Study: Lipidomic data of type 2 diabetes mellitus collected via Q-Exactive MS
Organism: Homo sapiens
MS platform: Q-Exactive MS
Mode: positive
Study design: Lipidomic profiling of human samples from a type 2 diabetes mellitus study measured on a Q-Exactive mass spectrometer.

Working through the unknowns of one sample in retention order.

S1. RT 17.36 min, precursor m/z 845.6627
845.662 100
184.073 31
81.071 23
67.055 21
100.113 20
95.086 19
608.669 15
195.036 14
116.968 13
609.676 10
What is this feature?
By mass alone: 100.113 C6H14N+, 95.086 C7H11+, 81.071 C6H9+, 67.055 C5H7+. Formula: undetermined. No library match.

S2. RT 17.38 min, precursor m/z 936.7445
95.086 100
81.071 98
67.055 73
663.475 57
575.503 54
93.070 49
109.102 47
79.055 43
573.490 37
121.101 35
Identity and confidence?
By mass alone: 121.101 C9H13+, 109.102 C8H13+, 95.086 C7H11+, 93.070 C7H9+, 81.071 C6H9+, 79.055 C6H7+, 67.055 C5H7+. Formula: undetermined. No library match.

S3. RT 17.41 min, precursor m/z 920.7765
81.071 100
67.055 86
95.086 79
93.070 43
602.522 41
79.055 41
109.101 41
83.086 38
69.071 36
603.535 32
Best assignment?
By mass alone: 109.101 C8H13+, 95.086 C7H11+, 93.070 C7H9+, 83.086 C6H11+, 81.071 C6H9+, 79.055 C6H7+, 69.071 C5H9+, 67.055 C5H7+. Formula: undetermined. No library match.

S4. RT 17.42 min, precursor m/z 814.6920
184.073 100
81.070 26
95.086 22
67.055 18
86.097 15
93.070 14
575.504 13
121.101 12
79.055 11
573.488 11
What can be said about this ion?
By mass alone: 121.101 C9H13+, 95.086 C7H11+, 93.070 C7H9+, 86.097 C5H12N+, 81.070 C6H9+, 79.055 C6H7+, 67.055 C5H7+. Formula: undetermined. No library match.

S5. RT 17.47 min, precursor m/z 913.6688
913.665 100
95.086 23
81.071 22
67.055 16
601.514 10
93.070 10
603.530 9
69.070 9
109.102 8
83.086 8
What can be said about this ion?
By mass alone: 109.102 C8H13+, 95.086 C7H11+, 93.070 C7H9+, 83.086 C6H11+, 81.071 C6H9+, 69.070 C5H9+, 67.055 C5H7+. Formula: undetermined. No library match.

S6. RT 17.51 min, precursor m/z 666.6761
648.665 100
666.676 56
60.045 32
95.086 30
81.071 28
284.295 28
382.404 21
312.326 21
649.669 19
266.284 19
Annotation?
Ion formula C43H88NO3+; adduct and structure open.

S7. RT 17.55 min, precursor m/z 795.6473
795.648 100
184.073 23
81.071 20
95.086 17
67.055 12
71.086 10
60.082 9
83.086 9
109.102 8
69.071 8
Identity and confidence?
By mass alone: 109.102 C8H13+, 95.086 C7H11+, 83.086 C6H11+, 81.071 C6H9+, 71.086 C5H11+, 69.071 C5H9+, 67.055 C5H7+. Formula: undetermined. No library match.

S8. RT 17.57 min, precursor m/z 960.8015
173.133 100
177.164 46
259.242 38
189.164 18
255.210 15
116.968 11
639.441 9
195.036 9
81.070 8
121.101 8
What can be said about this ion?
By mass alone: 173.133 C13H17+, 121.101 C9H13+, 81.070 C6H9+. Formula: undetermined. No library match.

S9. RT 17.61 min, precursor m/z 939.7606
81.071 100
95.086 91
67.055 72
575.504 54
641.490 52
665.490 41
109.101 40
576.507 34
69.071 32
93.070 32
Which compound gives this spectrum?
By mass alone: 109.101 C8H13+, 95.086 C7H11+, 93.070 C7H9+, 81.071 C6H9+, 69.071 C5H9+, 67.055 C5H7+. Formula: undetermined. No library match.

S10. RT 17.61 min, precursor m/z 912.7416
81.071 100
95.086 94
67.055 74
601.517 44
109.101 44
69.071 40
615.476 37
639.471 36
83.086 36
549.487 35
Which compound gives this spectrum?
By mass alone: 109.101 C8H13+, 95.086 C7H11+, 83.086 C6H11+, 81.071 C6H9+, 69.071 C5H9+, 67.055 C5H7+. Formula: undetermined. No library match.

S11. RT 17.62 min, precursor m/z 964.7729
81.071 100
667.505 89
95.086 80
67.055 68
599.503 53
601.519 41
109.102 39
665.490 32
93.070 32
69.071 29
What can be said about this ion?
By mass alone: 109.102 C8H13+, 95.086 C7H11+, 93.070 C7H9+, 81.071 C6H9+, 69.071 C5H9+, 67.055 C5H7+. Formula: undetermined. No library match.

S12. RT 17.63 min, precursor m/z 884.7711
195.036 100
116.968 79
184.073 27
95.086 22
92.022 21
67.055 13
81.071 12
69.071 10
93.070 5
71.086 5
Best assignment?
Ion formula C56H102NO6+; adduct and structure open. A better scan would help confirm this. Some main peaks are unassigned, so the spectrum may be mixed.

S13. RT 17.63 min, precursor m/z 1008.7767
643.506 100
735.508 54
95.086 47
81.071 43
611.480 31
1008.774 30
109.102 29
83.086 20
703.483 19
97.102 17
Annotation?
By mass alone: 109.102 C8H13+, 97.102 C7H13+, 95.086 C7H11+, 83.086 C6H11+, 81.071 C6H9+. Formula: undetermined. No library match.

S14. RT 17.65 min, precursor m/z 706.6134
367.336 100
385.346 46
159.117 42 C12H15+
369.351 36
95.086 29 C7H11+
81.070 25 C6H9+
147.117 24 C11H15+
133.101 23 C10H13+
105.070 23 C8H9+
161.132 21 C12H17+
Annotation?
Ion formula C47H80NO3+; adduct and structure open.

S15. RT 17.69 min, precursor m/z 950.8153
100.113 100
74.097 37
83.086 22 C6H11+
81.071 14 C6H9+
67.055 13 C5H7+
95.086 11 C7H11+
74.061 8
93.070 8 C7H9+
91.055 7 C7H7+
79.055 6 C6H7+
Best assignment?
Ion formula probably C61H108NO6+.
